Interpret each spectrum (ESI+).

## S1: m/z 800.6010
800.6031 -- 999 precursor
104.1068 -- 557 C5H14NO+
132.1015 -- 223 C6H14NO2+
178.1069 -- 43 C7H16NO4+
105.1100 -- 39
86.0962 -- 31 C5H12N+
472.3626 -- 27 C26H50NO6+
ID: Ion formula probably C48H82NO8+. RT = 1280 s

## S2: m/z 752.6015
104.1071 -- 999 C5H14NO+
752.6028 -- 823 precursor
132.1019 -- 328 C6H14NO2+
361.2741 -- 92 C23H37O3+
178.1077 -- 66 C7H16NO4+
105.1104 -- 48
392.2935 -- 46 C27H38NO+
ID: Ion formula probably C44H82NO8+. RT = 1377 s

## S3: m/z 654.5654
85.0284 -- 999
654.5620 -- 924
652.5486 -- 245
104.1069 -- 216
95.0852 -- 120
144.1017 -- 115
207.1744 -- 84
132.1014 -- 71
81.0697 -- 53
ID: Ranked ion formulas (unconfirmed): C39H76NO6+ 0.87. Under C39H76NO6+: fragments: 207.1744 C14H23O+, 95.0852 C7H11+, 85.0284 C4H5O2+, 81.0697 C6H9+. RT = 1304 s

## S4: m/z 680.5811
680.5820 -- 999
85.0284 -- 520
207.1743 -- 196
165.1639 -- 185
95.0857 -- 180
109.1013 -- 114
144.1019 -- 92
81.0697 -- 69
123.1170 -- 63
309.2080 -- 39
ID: Ranked ion formulas (unconfirmed): C41H78NO6+ 0.81. Under C41H78NO6+: peaks explained: 207.1743 C14H23O+, 165.1639 C12H21+, 123.1170 C9H15+, 109.1013 C8H13+, 95.0857 C7H11+, 85.0284 C4H5O2+, 81.0697 C6H9+. RT = 1366 s

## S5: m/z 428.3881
428.3883 -- 999 precursor
81.0697 -- 145 C6H9+
105.0696 -- 52 C8H9+
ID: Ion formula C29H50NO+; adduct and structure open. Estimated probability 0.97. RT = 1310 s

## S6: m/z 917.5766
917.5780 -- 999 precursor
551.2666 -- 717 C33H35N4O4+
639.2824 -- 207 C36H39N4O7+
579.2614 -- 139 C34H35N4O5+
607.2556 -- 92 C35H35N4O6+
830.5711 -- 53
565.2471 -- 48 C33H33N4O5+
885.5527 -- 33 C55H73N4O6+
ID: Ion formula probably C56H77N4O7+. Estimated probability 0.63. RT = 1346 s.
Ranked candidates for C56H76N4O7 [M+H]+: C=Cc1c(C)c2cc3nc(c4c5nc(cc6[nH]c(cc1[nH]2)c(C)c6CC)C(C)=C5C(=O)OC4(OC)C(=O)OC)C(CCC(=O)OCC=C(C)CCCC(C)CCCC(C)CCCC(C)C)C3C, p=38%; C=Cc1c2[nH]c(c1C)C=C1N=C(C(=C(O)C(=O)OC)C3=NC(=CC4=NC(=C2)C(C)=C4CC)C(C)=C3C(=O)OC)C(CCC(=O)OCC=C(C)CCCC(C)CCCC(C)CCCC(C)C)C1C, p=3%; something else, p=59%

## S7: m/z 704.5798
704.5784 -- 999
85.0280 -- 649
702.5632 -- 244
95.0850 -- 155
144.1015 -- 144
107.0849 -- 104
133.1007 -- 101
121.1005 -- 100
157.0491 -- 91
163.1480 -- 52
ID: Ranked ion formulas (unconfirmed): C43H78NO6+ 0.60. Under C43H78NO6+: assigned ions: 163.1480 C12H19+, 157.0491 C7H9O4+, 133.1007 C10H13+, 121.1005 C9H13+, 107.0849 C8H11+, 95.0850 C7H11+, 85.0280 C4H5O2+. RT = 1271 s

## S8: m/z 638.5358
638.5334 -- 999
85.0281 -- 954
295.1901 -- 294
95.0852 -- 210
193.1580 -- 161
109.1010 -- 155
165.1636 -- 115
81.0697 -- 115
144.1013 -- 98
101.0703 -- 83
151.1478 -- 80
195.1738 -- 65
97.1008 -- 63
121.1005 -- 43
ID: Ranked ion formulas (unconfirmed): C38H72NO6+ 0.72. Under C38H72NO6+: fragments: 295.1901 C17H27O4+, 195.1738 C13H23O+, 193.1580 C13H21O+, 165.1636 C12H21+, 151.1478 C11H19+, 121.1005 C9H13+, 109.1010 C8H13+, 97.1008 C7H13+, 95.0852 C7H11+, 85.0281 C4H5O2+, 81.0697 C6H9+. RT = 1259 s

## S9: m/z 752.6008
752.5995 -- 999 precursor
104.1069 -- 826 C5H14NO+
361.2724 -- 296 C23H37O3+
132.1015 -- 230 C6H14NO2+
392.2915 -- 140 C24H40O4+•
184.0722 -- 99
168.0788 -- 67
119.0853 -- 58 C9H11+
93.0696 -- 50 C7H9+
105.1100 -- 48
294.3155 -- 44 C20H40N+
109.1007 -- 40 C8H13+
79.0538 -- 36 C6H7+
ID: Ion formula probably C44H82NO8+. RT = 1411 s

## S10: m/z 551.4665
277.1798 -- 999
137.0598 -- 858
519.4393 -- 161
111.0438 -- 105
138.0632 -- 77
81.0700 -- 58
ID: Mass differences fit CH4O to 519.4393. Ranked ion formulas (unconfirmed): C34H63O5+ 0.88. Under C34H63O5+: assigned ions: 519.4393 C33H59O4+, 277.1798 C17H25O3+, 137.0598 C8H9O2+, 111.0438 C6H7O2+, 81.0700 C6H9+. RT = 1325 s

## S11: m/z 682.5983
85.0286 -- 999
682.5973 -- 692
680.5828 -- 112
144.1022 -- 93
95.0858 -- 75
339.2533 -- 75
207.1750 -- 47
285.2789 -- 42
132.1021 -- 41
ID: Ranked ion formulas (unconfirmed): C41H80NO6+ 0.89. Under C41H80NO6+: peaks explained: 339.2533 C20H35O4+, 285.2789 C18H37O2+, 207.1750 C14H23O+, 95.0858 C7H11+, 85.0286 C4H5O2+. RT = 1391 s

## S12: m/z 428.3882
428.3879 -- 999 precursor
81.0696 -- 135 C6H9+
165.0909 -- 56
95.0852 -- 47 C7H11+
107.0850 -- 40 C8H11+
147.1161 -- 36 C11H15+
123.1169 -- 28 C9H15+
ID: Ion formula C29H50NO+; adduct and structure open. A better scan would help confirm this. Estimated probability 0.97. RT = 1296 s

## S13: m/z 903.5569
903.5608 -- 999 precursor
625.2658 -- 296 C35H37N4O7+
538.2573 -- 256 C34H36NO5+
565.2452 -- 204 C33H33N4O5+
503.2445 -- 111
607.2557 -- 80 C35H35N4O6+
521.2565 -- 58 C32H33N4O3+
581.2768 -- 56 C34H37N4O5+
885.5510 -- 42 C55H73N4O6+
ID: Tentatively C=Cc1c(C)c2cc3nc(c4c5nc(cc6[nH]c(cc1[nH]2)c(C)c6CC)C(C)=C5C(=O)OC4(O)C(=O)OC)C(CCC(=O)OCC=C(C)CCCC(C)CCCC(C)CCCC(C)C)C3C or a related isomer (C55H74N4O7, [M+H]+). Likely class: Tetrapyrroles and derivatives. Estimated probability 0.60. RT = 1249 s.
Ranked candidates for C55H74N4O7 [M+H]+: C=Cc1c(C)c2cc3nc(c4c5nc(cc6[nH]c(cc1[nH]2)c(C)c6CC)C(C)=C5C(=O)OC4(O)C(=O)OC)C(CCC(=O)OCC=C(C)CCCC(C)CCCC(C)CCCC(C)C)C3C, p=60%; something else, p=40%

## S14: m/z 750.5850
104.1067 -- 999 C5H14NO+
750.5851 -- 594 precursor
132.1015 -- 345 C6H14NO2+
748.5706 -- 318
178.1068 -- 66 C7H16NO4+
105.1098 -- 53
86.0962 -- 45 C5H12N+
ID: C44H80NO8+; most likely C44H79NO8 as [M+H]+. No structure assigned. Likely class: Glycerolipids. Estimated probability 0.85. RT = 1273 s

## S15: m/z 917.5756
917.5768 -- 999 precursor
639.2809 -- 240 C36H39N4O7+
579.2590 -- 173 C34H35N4O5+
552.2717 -- 97
503.2467 -- 36
ID: Ion formula probably C56H77N4O7+. A better scan would help confirm this. Estimated probability 0.72. RT = 1306 s.
Ranked candidates for C56H76N4O7 [M+H]+: C=Cc1c(C)c2cc3nc(c4c5nc(cc6[nH]c(cc1[nH]2)c(C)c6CC)C(C)=C5C(=O)OC4(OC)C(=O)OC)C(CCC(=O)OCC=C(C)CCCC(C)CCCC(C)CCCC(C)C)C3C, p=26%; C=Cc1c2[nH]c(c1C)C=C1N=C(C(=C(O)C(=O)OC)C3=NC(=CC4=NC(=C2)C(C)=C4CC)C(C)=C3C(=O)OC)C(CCC(=O)OCC=C(C)CCCC(C)CCCC(C)CCCC(C)C)C1C, p=17%; something else, p=57%

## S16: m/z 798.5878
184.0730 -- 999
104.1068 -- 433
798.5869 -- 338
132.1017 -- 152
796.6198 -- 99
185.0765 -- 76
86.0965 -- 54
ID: Small ions: 104.1068 C5H14NO+, 86.0965 C5H12N+. RT = 1254 s

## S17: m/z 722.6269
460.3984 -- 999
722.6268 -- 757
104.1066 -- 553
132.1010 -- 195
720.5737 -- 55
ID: Small ions: 104.1066 C5H14NO+. Ranked ion formulas (unconfirmed): C44H84NO6+ 0.62. RT = 1266 s

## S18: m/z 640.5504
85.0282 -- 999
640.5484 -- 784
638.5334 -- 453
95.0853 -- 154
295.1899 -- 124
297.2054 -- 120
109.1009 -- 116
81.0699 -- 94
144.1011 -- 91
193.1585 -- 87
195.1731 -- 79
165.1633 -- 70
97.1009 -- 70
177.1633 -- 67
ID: Ranked ion formulas (unconfirmed): C38H74NO6+ 0.79. Under C38H74NO6+: fragments: 297.2054 C17H29O4+, 295.1899 C17H27O4+, 195.1731 C13H23O+, 193.1585 C13H21O+, 177.1633 C13H21+, 165.1633 C12H21+, 109.1009 C8H13+, 97.1009 C7H13+, 95.0853 C7H11+, 85.0282 C4H5O2+, 81.0699 C6H9+. RT = 1262 s

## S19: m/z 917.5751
917.5747 -- 999 precursor
551.2646 -- 233 C33H35N4O4+
639.2791 -- 214 C36H39N4O7+
579.2594 -- 134 C34H35N4O5+
621.2693 -- 99 C36H37N4O6+
607.2527 -- 76 C35H35N4O6+
565.2457 -- 55 C33H33N4O5+
885.5486 -- 37 C55H73N4O6+
503.2441 -- 32
521.2536 -- 25
ID: C56H77N4O7+; most likely C56H76N4O7 as [M+H]+. No structure assigned. Likely class: Tetrapyrroles and derivatives. Estimated probability 0.79. RT = 1404 s.
Ranked candidates for C56H76N4O7 [M+H]+: C=Cc1c(C)c2cc3nc(c4c5nc(cc6[nH]c(cc1[nH]2)c(C)c6CC)C(C)=C5C(=O)OC4(OC)C(=O)OC)C(CCC(=O)OCC=C(C)CCCC(C)CCCC(C)CCCC(C)C)C3C, p=49%; C=Cc1c2[nH]c(c1C)C=C1N=C(C(=C(O)C(=O)OC)C3=NC(=CC4=NC(=C2)C(C)=C4CC)C(C)=C3C(=O)OC)C(CCC(=O)OCC=C(C)CCCC(C)CCCC(C)CCCC(C)C)C1C, p=11%; something else, p=40%

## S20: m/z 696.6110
696.6129 -- 999 precursor
460.4000 -- 817 C26H54NO5+
144.1015 -- 52 C7H14NO2+
ID: Ion formula probably C42H82NO6+. A better scan would help confirm this. Estimated probability 0.82. RT = 1257 s

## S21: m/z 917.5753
917.5758 -- 999 precursor
639.2791 -- 222 C36H39N4O7+
579.2607 -- 197 C34H35N4O5+
607.2537 -- 88 C35H35N4O6+
552.2726 -- 85
503.2481 -- 49
ID: Tentatively C=Cc1c(C)c2cc3nc(c4c5nc(cc6[nH]c(cc1[nH]2)c(C)c6CC)C(C)=C5C(=O)OC4(OC)C(=O)OC)C(CCC(=O)OCC=C(C)CCCC(C)CCCC(C)CCCC(C)C)C3C or a related isomer (C56H76N4O7, [M+H]+). Estimated probability 0.66. RT = 1276 s.
Ranked candidates for C56H76N4O7 [M+H]+: C=Cc1c(C)c2cc3nc(c4c5nc(cc6[nH]c(cc1[nH]2)c(C)c6CC)C(C)=C5C(=O)OC4(OC)C(=O)OC)C(CCC(=O)OCC=C(C)CCCC(C)CCCC(C)CCCC(C)C)C3C, p=66%; something else, p=34%

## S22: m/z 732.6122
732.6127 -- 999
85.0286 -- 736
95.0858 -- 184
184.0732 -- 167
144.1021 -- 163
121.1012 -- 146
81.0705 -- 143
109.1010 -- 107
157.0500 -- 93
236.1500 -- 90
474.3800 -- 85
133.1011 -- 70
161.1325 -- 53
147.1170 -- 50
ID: Ranked ion formulas (unconfirmed): C45H82NO6+ 0.73. Under C45H82NO6+: fragment formulas: 474.3800 C26H52NO6+, 236.1500 C10H22NO5+, 161.1325 C12H17+, 157.0500 C7H9O4+, 147.1170 C11H15+, 133.1011 C10H13+, 121.1012 C9H13+, 109.1010 C8H13+, 95.0858 C7H11+, 85.0286 C4H5O2+, 81.0705 C6H9+. RT = 1406 s

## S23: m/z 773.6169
184.0733 -- 999
185.0765 -- 127
770.6006 -- 111
86.0966 -- 43 C5H12N+
ID: Likely the lipid SM 38:2;O3 (C43H85N2O7P, [M+H]+). Estimated probability 0.87. RT = 1423 s

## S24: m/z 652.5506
652.5491 -- 999 precursor
85.0281 -- 830 C4H5O2+
207.1736 -- 338 C14H23O+
165.1632 -- 282 C12H21+
95.0852 -- 279 C7H11+
109.1008 -- 201 C8H13+
144.1016 -- 145 C7H14NO2+
189.1633 -- 138 C14H21+
81.0696 -- 96 C6H9+
123.1162 -- 87 C9H15+
163.1473 -- 62 C12H19+
309.2052 -- 56 C18H29O4+
97.1011 -- 53 C7H13+
149.1320 -- 49 C11H17+
ID: C39H74NO6+; most likely C39H74NO6 as [M]+. No structure assigned. A better scan would help confirm this. Estimated probability 0.75. RT = 1274 s

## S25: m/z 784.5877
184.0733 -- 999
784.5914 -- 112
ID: C44H83NO8P+; most likely C44H82NO8P as [M+H]+. No structure assigned. A better scan would help confirm this. Estimated probability 0.74. RT = 1355 s

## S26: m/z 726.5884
104.1073 -- 999 C5H14NO+
726.5864 -- 976 precursor
685.4343 -- 327
132.1021 -- 312 C6H14NO2+
361.2736 -- 188 C23H37O3+
724.6434 -- 161
460.4016 -- 131 C26H54NO5+
81.0707 -- 64 C6H9+
93.0705 -- 51 C7H9+
ID: C42H80NO8+; most likely C42H79NO8 as [M+H]+. No structure assigned. A better scan would help confirm this. Estimated probability 0.85. RT = 1359 s

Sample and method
Organism or sample type: Orbicella faveolata
MS platform: impact II
Preparation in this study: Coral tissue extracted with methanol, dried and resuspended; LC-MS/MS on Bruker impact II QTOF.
Material: coral tissue extract
Time: Fall
Dataset: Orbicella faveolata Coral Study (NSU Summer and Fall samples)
